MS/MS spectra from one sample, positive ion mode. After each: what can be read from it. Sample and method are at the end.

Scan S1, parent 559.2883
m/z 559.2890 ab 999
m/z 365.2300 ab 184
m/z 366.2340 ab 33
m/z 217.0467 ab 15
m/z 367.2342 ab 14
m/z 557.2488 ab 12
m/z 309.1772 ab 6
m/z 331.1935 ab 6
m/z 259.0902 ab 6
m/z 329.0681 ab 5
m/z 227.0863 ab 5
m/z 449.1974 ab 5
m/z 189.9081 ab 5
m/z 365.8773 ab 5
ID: Ion formula probably C29H44NaO9+. This scan alone may not settle the call. Retention time: 6.4 min.
Peaks:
  217.0467: C10H10NaO4+
  365.2300: C19H34NaO5+
  559.2890: C29H44NaO9+ (precursor)
Chance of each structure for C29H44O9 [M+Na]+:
  CCC(C)C(=O)OC1CCC2(CO2)C2(COC(C)=O)C(OC(C)=O)CC(C)C(C)(C3CC4CCOC4O3)C12: 10%
  Ajubractin C, CCC(C)C(=O)OC1CCC2C(C)(C3CC4CCOC4O3)C(C)CC(OC(C)=O)C2(COC(C)=O)C12CO2: 7%
  none of these: 83%

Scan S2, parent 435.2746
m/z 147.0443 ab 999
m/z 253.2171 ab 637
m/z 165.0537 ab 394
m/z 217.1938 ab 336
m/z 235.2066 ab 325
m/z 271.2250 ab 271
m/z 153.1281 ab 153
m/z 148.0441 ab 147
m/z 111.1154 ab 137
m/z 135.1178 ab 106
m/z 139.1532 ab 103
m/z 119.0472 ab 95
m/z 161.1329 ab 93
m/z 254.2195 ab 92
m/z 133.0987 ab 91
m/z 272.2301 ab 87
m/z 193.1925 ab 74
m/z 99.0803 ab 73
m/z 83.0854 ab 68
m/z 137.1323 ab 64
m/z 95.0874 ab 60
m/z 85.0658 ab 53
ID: Ion formula probably C25H39O6+. This scan alone may not settle the call. Retention time: 6.4 min.
Peaks:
  83.0854: C6H11+
  99.0803: C6H11O+
  137.1323: C10H17+
  147.0443: C9H7O2+
  153.1281: C10H17O+
  161.1329: C12H17+
  165.0537: C9H9O3+
  253.2171: C16H29O2+

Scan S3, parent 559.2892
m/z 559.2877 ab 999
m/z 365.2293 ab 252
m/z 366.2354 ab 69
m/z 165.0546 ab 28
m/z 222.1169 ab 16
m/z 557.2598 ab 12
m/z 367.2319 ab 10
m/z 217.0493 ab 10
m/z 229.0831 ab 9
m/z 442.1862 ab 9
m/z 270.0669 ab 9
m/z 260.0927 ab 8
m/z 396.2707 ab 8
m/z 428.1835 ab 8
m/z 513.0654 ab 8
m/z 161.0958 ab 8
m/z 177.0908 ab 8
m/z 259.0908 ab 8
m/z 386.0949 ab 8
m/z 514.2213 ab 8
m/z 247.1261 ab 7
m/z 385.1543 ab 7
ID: Ion formula probably C29H44NaO9+. This scan alone may not settle the call. Retention time: 6.4 min.
Peaks:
  165.0546: C9H9O3+
  365.2293: C19H34NaO5+
  559.2877: C29H44NaO9+ (precursor)
Chance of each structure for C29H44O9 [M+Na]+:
  CCC(C)C(=O)OC1CCC2(CO2)C2(COC(C)=O)C(OC(C)=O)CC(C)C(C)(C3CC4CCOC4O3)C12: 10%
  Ajubractin C, CCC(C)C(=O)OC1CCC2C(C)(C3CC4CCOC4O3)C(C)CC(OC(C)=O)C2(COC(C)=O)C12CO2: 7%
  none of these: 83%

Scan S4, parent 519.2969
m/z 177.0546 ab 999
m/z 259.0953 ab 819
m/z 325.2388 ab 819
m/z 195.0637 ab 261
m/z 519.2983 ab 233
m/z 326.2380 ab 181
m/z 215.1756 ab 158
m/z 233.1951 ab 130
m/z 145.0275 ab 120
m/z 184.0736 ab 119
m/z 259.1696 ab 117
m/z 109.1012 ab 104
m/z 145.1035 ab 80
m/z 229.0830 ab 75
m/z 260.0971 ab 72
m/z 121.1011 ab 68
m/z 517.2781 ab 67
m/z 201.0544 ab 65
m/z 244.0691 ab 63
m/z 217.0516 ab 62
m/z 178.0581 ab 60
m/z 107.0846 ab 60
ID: Ion formula probably C29H43O8+. This scan alone may not settle the call. Retention time: 6.4 min.
Peaks:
  107.0846: C8H11+
  109.1012: C8H13+
  121.1011: C9H13+
  145.0275: C9H5O2+
  177.0546: C10H9O3+
  184.0736: C9H12O4+•
  201.0544: C12H9O3+
  259.0953: C15H15O4+
  259.1696: C17H23O2+
  519.2983: C29H43O8+ (precursor)

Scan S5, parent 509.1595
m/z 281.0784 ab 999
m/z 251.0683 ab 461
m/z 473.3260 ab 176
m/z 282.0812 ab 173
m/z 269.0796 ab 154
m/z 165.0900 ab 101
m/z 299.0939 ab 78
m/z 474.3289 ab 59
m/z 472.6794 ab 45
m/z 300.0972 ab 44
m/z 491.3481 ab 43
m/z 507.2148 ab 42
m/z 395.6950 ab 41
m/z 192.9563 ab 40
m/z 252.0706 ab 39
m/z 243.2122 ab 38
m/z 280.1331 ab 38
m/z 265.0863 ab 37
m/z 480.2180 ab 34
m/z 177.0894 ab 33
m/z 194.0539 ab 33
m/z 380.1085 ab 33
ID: Ion formula probably C29H26NaO7+. This scan alone may not settle the call. Retention time: 6.4 min.
Peaks:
  165.0900: C10H13O2+
  251.0683: C14H12NaO3+
  269.0796: C16H13O4+
  281.0784: C15H14NaO4+

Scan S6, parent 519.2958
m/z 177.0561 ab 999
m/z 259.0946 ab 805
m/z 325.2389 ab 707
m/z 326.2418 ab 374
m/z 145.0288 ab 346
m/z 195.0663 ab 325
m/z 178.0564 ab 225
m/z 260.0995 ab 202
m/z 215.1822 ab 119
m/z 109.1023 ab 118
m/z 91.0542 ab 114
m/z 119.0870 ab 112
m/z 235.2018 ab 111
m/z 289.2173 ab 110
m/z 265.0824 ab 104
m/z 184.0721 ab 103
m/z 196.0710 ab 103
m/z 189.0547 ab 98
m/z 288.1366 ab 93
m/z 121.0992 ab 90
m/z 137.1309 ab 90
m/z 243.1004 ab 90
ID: Ion formula probably C29H43O8+. This scan alone may not settle the call. Retention time: 6.4 min.

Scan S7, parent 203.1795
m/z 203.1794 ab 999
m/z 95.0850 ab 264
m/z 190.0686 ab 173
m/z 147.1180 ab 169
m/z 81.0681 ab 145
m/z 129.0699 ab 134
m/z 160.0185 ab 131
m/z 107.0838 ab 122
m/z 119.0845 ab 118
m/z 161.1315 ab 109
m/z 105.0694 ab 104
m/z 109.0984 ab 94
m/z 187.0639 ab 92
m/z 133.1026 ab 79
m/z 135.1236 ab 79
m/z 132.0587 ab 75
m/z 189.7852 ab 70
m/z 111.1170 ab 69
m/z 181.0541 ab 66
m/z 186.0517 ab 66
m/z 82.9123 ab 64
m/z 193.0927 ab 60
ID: Losses from the precursor: C3H6 to 161.1315, C4H8 to 147.1180. By mass alone: 111.1170 C8H15+, 105.0694 C8H9+, 95.0850 C7H11+. No formula scored well. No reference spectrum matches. Retention time: 6.4 min.

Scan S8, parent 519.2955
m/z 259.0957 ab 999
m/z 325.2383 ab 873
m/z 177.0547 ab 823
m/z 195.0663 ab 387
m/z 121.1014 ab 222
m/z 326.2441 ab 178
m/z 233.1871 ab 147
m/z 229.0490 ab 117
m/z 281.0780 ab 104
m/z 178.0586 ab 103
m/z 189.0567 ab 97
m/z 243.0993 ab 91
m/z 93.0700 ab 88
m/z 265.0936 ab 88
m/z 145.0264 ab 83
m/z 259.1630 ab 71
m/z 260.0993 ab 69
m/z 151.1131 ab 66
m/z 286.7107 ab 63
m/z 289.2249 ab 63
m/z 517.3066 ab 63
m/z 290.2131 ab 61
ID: Ion formula probably C29H43O8+. Retention time: 6.4 min.
Peaks:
  93.0700: C7H9+
  121.1014: C9H13+
  177.0547: C10H9O3+
  229.0490: C13H9O4+
  259.0957: C15H15O4+
  325.2383: C19H33O4+

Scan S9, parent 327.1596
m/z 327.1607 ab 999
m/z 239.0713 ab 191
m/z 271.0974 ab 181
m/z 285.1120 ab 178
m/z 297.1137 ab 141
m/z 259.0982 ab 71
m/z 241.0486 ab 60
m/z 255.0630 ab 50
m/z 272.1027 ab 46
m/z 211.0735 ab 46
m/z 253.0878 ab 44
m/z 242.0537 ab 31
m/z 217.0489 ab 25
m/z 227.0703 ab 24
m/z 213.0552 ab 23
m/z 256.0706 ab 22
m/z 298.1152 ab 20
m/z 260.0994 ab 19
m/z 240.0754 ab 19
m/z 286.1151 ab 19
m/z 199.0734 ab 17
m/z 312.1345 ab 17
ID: The ion is C20H23O4+. This scan alone may not settle the call. Retention time: 6.5 min.

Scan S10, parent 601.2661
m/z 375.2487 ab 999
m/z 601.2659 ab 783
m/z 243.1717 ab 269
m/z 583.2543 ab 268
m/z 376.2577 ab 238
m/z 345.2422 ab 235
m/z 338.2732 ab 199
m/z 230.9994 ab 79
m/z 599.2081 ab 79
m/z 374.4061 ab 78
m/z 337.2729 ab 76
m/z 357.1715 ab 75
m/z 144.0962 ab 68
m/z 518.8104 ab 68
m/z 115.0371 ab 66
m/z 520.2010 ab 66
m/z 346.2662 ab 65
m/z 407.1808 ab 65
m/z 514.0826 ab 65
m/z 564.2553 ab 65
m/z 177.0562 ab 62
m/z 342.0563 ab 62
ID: Ion formula probably C27H46NaO11S+. This scan alone may not settle the call. Retention time: 6.5 min.
Peaks:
  115.0371: C3H8NaO3+
  243.1717: C15H24NaO+
  337.2729: C21H37O3+
  345.2422: C22H33O3+
  375.2487: C21H36NaO4+
  583.2543: C27H44NaO10S+ (loss of H2O)
  601.2659: C27H46NaO11S+ (precursor)

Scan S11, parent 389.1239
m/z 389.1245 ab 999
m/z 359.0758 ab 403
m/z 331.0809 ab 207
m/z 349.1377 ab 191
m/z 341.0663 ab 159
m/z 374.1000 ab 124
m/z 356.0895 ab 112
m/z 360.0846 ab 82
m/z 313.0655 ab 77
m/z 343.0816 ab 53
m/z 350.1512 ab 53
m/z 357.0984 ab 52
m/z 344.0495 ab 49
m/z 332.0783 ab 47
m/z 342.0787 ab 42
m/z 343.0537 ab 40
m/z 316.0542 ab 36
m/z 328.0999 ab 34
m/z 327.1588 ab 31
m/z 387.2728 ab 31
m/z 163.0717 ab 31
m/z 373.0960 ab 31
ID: C20H21O8+; most likely C20H20O8 as [M+H]+. No structure assigned. Likely class: Flavonoids. Retention time: 6.5 min.
Peaks:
  331.0809: C17H15O7+ (loss of C3H6O)
  341.0663: C18H13O7+ (loss of C2H8O)
  343.0816: C18H15O7+ (loss of C2H6O)
  356.0895: C19H16O7+•
  359.0758: C18H15O8+ (loss of C2H6)
  360.0846: C18H16O8+•
  374.1000: C19H18O8+•
  389.1245: C20H21O8+ (precursor)
Chance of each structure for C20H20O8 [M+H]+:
  Artemetin, COc1ccc(-c2oc3cc(OC)c(OC)c(O)c3c(=O)c2OC)cc1OC: 7%
  5-Demethylnobiletin, COc1ccc(-c2cc(=O)c3c(O)c(OC)c(OC)c(OC)c3o2)cc1OC: 4%
  COc1cc(OC)cc(-c2oc3cc(OC)c(O)c(OC)c3c(=O)c2OC)c1: 3%
  none of these: 86%

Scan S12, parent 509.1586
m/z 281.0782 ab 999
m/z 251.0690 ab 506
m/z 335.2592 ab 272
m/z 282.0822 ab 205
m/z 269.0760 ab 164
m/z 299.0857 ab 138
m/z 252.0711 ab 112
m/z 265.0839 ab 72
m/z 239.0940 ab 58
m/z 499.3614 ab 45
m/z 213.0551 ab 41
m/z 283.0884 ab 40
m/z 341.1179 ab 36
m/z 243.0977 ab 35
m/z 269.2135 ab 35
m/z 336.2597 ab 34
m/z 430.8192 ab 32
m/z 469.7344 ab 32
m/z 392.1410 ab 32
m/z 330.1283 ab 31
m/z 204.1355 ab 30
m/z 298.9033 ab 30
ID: Ion formula probably C29H26NaO7+. This scan alone may not settle the call. Retention time: 6.5 min.

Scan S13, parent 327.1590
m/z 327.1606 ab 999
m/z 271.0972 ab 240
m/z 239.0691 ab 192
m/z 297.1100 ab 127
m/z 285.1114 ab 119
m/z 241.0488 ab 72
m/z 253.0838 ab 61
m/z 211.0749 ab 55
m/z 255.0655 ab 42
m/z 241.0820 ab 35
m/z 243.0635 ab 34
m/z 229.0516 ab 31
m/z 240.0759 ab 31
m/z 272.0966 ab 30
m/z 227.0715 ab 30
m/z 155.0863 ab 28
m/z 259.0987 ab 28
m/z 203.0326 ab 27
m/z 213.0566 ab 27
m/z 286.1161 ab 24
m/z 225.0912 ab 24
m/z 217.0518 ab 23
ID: C20H23O4+; most likely C20H22O4 as [M+H]+. No structure assigned. This scan alone may not settle the call. Retention time: 6.5 min.
Peaks:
  155.0863: C12H11+
  211.0749: C14H11O2+
  225.0912: C15H13O2+
  239.0691: C15H11O3+ (loss of C5H12O)
  241.0488: C14H9O4+ (loss of C6H14)
  255.0655: C15H11O4+ (loss of C5H12)
  271.0972: C16H15O4+ (loss of C4H8)
  285.1114: C17H17O4+ (loss of C3H6)
  327.1606: C20H23O4+ (precursor)
Chance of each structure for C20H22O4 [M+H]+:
  Dentatin, C=CC(C)(C)c1c2c(c(OC)c3ccc(=O)oc13)C=CC(C)(C)O2: 9%
  C=CC(C)(C)c1c(OC)c2c(c3ccc(=O)oc13)OC(C)(C)C=C2: 7%
  none of these: 84%

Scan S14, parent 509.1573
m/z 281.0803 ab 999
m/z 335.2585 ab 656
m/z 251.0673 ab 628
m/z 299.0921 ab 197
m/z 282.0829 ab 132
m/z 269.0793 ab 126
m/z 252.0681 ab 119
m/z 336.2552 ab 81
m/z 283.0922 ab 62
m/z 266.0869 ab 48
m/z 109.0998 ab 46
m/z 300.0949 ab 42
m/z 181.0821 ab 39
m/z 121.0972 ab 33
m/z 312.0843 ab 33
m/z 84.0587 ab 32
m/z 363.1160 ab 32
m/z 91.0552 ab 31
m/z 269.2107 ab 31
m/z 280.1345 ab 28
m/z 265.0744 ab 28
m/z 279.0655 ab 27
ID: Ion formula probably C29H26NaO7+. This scan alone may not settle the call. Retention time: 6.5 min.
Peaks:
  251.0673: C14H12NaO3+
  269.0793: C14H14NaO4+
  281.0803: C17H13O4+
  299.0921: C17H15O5+

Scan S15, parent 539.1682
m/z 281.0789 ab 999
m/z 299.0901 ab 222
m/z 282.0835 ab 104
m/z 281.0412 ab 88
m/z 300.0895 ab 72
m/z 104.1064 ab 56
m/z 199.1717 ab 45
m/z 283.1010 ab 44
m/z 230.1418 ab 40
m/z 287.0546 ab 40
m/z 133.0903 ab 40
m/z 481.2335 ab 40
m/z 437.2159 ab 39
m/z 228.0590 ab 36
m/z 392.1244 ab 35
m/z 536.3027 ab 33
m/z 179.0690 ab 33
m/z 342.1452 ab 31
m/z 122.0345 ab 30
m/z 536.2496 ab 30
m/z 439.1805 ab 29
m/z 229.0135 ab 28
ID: Ion formula probably C30H28NaO8+. Retention time: 6.5 min.
Peaks:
  281.0412: C14H10NaO5+
  281.0789: C15H14NaO4+
  287.0546: C15H11O6+

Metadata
Organism or sample type: Citrus sinensis
Instrument: maXis 4G
Preparation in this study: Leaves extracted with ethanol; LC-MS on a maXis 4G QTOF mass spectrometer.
This injection: material: leaf; method: maXis 4G LC-MS; extract: ethanol
Data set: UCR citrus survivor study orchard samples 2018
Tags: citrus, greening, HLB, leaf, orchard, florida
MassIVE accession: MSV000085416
